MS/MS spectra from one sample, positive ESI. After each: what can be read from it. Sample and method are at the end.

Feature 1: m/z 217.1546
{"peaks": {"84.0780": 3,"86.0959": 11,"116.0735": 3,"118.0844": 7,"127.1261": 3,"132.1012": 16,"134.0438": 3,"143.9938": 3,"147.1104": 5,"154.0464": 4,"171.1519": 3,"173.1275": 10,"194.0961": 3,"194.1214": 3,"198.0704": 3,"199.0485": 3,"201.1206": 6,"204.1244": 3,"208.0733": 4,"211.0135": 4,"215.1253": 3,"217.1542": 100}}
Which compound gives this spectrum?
Ion formula probably C10H21N2O3+. Observed at 0.7 min.

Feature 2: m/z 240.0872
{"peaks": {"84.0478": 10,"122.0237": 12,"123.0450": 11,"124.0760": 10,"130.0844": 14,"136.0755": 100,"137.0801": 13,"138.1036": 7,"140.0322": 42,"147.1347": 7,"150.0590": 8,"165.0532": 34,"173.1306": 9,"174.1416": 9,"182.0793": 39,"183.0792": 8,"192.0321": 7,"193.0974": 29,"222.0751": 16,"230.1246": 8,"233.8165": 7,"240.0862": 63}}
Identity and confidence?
Ion formula probably C11H14NO5+. Observed at 0.7 min.

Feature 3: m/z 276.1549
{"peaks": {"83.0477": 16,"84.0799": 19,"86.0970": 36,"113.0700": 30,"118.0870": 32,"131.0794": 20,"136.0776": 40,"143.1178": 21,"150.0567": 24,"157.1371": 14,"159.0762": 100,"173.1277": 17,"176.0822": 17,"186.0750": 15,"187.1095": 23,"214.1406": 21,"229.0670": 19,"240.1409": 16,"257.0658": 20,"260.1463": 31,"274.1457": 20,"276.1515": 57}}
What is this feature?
Small ions: 159.0762 C6H11N2O3+, 143.1178 C7H15N2O+, 86.0970 C5H12N+. Commonly read as 86.0970 (leucine or isoleucine immonium), though other structures fit. No confident formula. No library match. Observed at 0.7 min.

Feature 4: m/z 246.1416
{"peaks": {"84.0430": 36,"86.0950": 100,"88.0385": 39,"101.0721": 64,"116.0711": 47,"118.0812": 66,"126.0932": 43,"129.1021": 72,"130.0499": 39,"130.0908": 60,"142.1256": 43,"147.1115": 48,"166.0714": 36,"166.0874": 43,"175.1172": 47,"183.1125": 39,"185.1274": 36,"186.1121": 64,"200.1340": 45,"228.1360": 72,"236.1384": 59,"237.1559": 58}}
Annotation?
No confident formula. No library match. Observed at 0.7 min.

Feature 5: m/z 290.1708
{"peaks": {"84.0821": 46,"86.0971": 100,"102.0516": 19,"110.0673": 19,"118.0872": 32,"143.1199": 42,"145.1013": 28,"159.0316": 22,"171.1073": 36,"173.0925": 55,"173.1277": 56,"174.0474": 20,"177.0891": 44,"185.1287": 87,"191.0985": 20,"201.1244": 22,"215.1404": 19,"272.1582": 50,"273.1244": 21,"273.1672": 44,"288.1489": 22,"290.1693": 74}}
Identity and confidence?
Ion formula probably C12H24N3O5+. Observed at 0.7 min.

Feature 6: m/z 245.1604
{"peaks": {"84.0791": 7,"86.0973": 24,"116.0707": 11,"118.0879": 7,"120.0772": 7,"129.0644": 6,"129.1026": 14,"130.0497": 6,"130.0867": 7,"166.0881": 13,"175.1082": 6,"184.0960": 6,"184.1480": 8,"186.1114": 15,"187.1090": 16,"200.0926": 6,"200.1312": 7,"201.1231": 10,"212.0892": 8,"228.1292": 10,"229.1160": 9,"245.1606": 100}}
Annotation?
Ion formula probably C10H21N4O3+. A better scan would help confirm this. Observed at 0.8 min.

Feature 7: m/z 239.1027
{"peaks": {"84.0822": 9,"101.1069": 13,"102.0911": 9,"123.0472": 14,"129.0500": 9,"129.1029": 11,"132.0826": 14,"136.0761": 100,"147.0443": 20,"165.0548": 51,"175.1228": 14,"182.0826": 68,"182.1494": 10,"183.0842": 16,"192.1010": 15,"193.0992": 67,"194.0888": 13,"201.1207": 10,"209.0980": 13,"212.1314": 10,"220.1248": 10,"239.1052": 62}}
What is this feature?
Small ions: 136.0761 C8H10NO+, 102.0911 C5H12NO+, 101.1069 C5H13N2+. Commonly read as 136.0761 (tyrosine immonium), though other structures fit. No confident formula. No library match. Observed at 0.8 min.

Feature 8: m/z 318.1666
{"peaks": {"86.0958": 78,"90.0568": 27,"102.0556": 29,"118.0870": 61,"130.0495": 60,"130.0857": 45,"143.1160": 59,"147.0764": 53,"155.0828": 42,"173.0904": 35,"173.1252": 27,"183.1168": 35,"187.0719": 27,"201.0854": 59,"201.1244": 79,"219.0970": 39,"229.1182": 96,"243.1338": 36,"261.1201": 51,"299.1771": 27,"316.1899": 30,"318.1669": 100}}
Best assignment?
Mass differences fit C2H5NO2 to 243.1338. Small ions: 147.0764 C5H11N2O3+, 130.0495 C5H8NO3+, 102.0556 C4H8NO2+, 86.0958 C5H12N+. Commonly read as 86.0958 (leucine or isoleucine immonium), though other structures fit. No confident formula. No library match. Observed at 0.8 min.

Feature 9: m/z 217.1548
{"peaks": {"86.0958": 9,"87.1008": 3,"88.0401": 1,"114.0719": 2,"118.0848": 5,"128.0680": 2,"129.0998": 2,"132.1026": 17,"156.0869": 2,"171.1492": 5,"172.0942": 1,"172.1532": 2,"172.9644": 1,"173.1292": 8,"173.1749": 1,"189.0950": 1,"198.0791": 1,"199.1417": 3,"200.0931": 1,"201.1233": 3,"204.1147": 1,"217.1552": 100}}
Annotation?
Ion C10H21N2O3+, likely [M+H]+ of C10H20N2O3; structure open. A better scan would help confirm this. (p = 0.75). Observed at 0.8 min.
Fragment ions: 86.0958 = C5H12N+; 88.0401 = C3H6NO2+; 132.1026 = C6H14NO2+; 171.1492 = C9H19N2O+; 173.1292 = C8H17N2O2+; 201.1233 = C9H17N2O3+; 217.1552 = C10H21N2O3+ precursor

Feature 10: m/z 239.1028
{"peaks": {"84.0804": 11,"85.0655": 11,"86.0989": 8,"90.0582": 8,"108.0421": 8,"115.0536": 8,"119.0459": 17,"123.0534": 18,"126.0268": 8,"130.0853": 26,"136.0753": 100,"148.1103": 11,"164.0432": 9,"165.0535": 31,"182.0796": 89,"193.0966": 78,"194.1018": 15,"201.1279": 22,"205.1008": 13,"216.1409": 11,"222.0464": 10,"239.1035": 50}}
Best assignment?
[M+H]+ of C11H14N2O4; a weak lead is Gly-Tyr, NCC(=O)NC(Cc1ccc(O)cc1)C(=O)O or something close to it. Likely class: Carboxylic acids and derivatives. (p = 0.58). Observed at 0.8 min.
Fragment ions: 84.0804 = C5H10N+; 85.0655 = C5H9O+; 115.0536 = C9H7+; 119.0459 = C3H7N2O3+; 130.0853 = C6H12NO2+; 136.0753 = C8H10NO+; 165.0535 = C9H9O3+; 193.0966 = C10H13N2O2+; 239.1035 = C11H15N2O4+ precursor
Structure candidates for C11H14N2O4 [M+H]+, most likely first: Gly-Tyr, NCC(=O)NC(Cc1ccc(O)cc1)C(=O)O: 58%; NCC(=O)NC(Cc1cccc(O)c1)C(=O)O (in silico): 5%; none of these: 37%

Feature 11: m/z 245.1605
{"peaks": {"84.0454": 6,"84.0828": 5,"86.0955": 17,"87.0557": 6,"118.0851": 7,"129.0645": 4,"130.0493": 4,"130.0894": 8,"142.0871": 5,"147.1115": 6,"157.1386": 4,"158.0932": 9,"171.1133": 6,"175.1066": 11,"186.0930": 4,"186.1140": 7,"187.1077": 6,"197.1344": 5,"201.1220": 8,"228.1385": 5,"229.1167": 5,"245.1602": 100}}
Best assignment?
Ion formula probably C10H21N4O3+. A better scan would help confirm this. Observed at 0.8 min.

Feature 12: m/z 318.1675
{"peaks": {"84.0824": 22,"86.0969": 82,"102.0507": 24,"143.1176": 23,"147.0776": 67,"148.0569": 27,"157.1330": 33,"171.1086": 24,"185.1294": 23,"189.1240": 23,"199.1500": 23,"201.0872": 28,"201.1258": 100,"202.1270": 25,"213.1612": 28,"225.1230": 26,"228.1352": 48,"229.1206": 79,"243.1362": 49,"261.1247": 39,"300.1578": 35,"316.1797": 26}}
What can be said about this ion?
Ion formula probably C16H25NNaO4+. (p = 0.67). Observed at 0.8 min.
Fragment ions: 86.0969 = C5H12N+; 147.0776 = C8H12NaO+; 189.1240 = C11H18NaO+; 201.1258 = C12H18NaO+; 228.1352 = C13H19NNaO+; 229.1206 = C13H18NaO2+; 243.1362 = C14H20NaO2+; 300.1578 = C16H23NNaO3+

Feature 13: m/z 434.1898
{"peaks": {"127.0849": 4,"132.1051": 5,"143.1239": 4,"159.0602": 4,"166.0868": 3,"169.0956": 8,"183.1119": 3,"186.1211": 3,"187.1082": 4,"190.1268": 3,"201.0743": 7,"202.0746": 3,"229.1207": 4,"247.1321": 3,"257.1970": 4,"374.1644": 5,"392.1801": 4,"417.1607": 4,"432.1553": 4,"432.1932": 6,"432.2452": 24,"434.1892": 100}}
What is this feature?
Mass differences fit C2H2O to 392.1801. Small ions: 166.0868 C9H12NO2+. No confident formula. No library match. Observed at 0.8 min.

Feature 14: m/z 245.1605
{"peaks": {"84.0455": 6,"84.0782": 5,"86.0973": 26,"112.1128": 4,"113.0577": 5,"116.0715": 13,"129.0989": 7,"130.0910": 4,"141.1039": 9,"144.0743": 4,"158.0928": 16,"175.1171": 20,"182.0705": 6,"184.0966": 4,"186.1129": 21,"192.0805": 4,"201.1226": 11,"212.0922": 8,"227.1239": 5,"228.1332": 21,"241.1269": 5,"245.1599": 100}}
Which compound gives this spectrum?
Ion C10H21N4O3+, likely [M+H]+ of C10H20N4O3; structure open. (p = 0.81). Observed at 0.8 min.
Fragment ions: 86.0973 = C5H12N+; 112.1128 = C7H14N+; 116.0715 = C5H10NO2+; 158.0928 = C6H12N3O2+; 184.0966 = C9H14NO3+; 186.1129 = C9H16NO3+; 201.1226 = C9H17N2O3+; 228.1332 = C10H18N3O3+; 245.1599 = C10H21N4O3+ precursor
Structure candidates for C10H20N4O3 [M+H]+, most likely first: CC(C)C(=O)NC(CCCNC(=N)N)C(=O)O (in silico): 10%; C4:0 N-Acyl Arginine, CCCC(=O)NC(CCCNC(=N)N)C(=O)O (in silico): 6%; none of these: 84%

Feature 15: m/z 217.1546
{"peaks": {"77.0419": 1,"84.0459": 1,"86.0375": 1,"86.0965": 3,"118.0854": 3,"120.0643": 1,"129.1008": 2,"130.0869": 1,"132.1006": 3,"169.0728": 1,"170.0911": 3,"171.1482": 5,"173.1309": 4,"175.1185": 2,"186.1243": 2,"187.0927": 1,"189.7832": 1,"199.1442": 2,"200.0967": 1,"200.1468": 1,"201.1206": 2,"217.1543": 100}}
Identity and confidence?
Ion C10H21N2O3+, likely [M+H]+ of C10H20N2O3; structure open. Observed at 0.8 min.

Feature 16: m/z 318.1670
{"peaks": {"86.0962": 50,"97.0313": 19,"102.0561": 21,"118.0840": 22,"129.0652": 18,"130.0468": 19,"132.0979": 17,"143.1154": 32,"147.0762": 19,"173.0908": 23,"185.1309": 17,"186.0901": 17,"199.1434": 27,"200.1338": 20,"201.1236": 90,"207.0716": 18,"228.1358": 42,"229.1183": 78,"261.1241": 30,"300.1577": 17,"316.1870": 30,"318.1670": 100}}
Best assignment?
Mass differences fit H2O to 300.1577. Small ions: 147.0762 C5H11N2O3+, 129.0652 C5H9N2O2+, 86.0962 C5H12N+. Commonly read as 86.0962 (leucine or isoleucine immonium), though other structures fit. No confident formula. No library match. Observed at 0.8 min.

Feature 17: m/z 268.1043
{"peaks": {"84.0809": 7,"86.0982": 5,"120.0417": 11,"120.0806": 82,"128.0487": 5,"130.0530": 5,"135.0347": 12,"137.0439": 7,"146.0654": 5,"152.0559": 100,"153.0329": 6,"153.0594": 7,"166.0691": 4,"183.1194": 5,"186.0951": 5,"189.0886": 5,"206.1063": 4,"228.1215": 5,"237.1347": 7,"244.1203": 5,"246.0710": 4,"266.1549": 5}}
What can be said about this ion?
Ion formula probably C10H14N5O4+. A better scan would help confirm this. (p = 0.74). Observed at 0.8 min.
Fragment ions: 84.0809 = C5H10N+; 120.0806 = C8H10N+; 152.0559 = C5H6N5O+
Structure candidates for C10H13N5O4 [M+H]+, most likely first: Adenosine, Nc1ncnc2c1ncn2C1OC(CO)C(O)C1O: 17%; 2-(6-aminopurin-9-yl)-5-methoxyoxolane-3,4-diol, COC1OC(n2cnc3c(N)ncnc32)C(O)C1O: 4%; none of these: 79%

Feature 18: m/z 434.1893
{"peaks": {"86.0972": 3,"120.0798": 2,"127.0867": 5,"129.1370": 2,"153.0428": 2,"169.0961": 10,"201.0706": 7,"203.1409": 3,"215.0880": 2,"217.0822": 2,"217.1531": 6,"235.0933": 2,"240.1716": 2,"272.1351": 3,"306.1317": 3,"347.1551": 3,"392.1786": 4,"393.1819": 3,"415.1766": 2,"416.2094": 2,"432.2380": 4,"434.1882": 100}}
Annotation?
Mass differences fit C2H2O to 392.1786. Small ions: 127.0867 C6H11N2O+. No confident formula. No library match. Observed at 0.8 min.

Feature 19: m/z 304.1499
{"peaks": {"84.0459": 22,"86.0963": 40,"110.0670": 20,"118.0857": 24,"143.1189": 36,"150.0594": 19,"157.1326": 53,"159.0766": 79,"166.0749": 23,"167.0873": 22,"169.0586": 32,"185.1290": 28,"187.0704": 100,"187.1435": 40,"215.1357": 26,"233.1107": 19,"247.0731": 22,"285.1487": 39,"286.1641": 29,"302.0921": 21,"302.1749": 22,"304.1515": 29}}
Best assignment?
Small ions: 159.0766 C6H11N2O3+, 118.0857 C5H12NO2+, 86.0963 C5H12N+. Commonly read as 86.0963 (leucine or isoleucine immonium), though other structures fit. No confident formula. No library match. Observed at 0.8 min.

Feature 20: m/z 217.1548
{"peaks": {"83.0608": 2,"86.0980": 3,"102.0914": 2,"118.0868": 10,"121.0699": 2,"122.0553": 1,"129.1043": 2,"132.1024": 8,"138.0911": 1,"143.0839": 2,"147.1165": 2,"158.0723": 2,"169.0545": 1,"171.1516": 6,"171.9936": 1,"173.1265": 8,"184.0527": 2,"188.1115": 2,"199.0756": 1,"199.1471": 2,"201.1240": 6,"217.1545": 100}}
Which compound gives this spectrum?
Ion C10H21N2O3+, likely [M+H]+ of C10H20N2O3; structure open. Observed at 0.8 min.

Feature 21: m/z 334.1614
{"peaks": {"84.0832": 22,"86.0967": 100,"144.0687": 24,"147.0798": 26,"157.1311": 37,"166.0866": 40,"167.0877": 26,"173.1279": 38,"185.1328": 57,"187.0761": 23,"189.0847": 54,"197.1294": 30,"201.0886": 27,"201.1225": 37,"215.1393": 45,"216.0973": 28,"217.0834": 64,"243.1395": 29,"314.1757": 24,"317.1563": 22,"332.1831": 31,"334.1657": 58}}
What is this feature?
Small ions: 166.0866 C9H12NO2+, 86.0967 C5H12N+. Commonly read as 86.0967 (leucine or isoleucine immonium), though other structures fit. No confident formula. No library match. Observed at 0.9 min.

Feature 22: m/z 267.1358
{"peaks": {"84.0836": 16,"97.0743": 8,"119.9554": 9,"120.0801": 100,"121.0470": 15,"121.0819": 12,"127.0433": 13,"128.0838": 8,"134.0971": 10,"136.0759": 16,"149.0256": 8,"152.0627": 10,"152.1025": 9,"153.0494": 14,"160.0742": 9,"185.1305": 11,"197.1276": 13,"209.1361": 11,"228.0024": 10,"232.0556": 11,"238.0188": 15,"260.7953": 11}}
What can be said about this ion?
Small ions: 136.0759 C8H10NO+, 120.0801 C8H10N+. Commonly read as 136.0759 (tyrosine immonium), 120.0801 (phenylalanine immonium), though other structures fit. No confident formula. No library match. Observed at 0.9 min.

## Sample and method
Sample origin: Mus musculus
Acquired on: Bruker impact HD (Q-TOF)
Preparation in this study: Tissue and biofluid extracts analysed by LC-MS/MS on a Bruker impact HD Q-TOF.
Time: embryonic day 17.5
Treatment: saline (vehicle control)
Data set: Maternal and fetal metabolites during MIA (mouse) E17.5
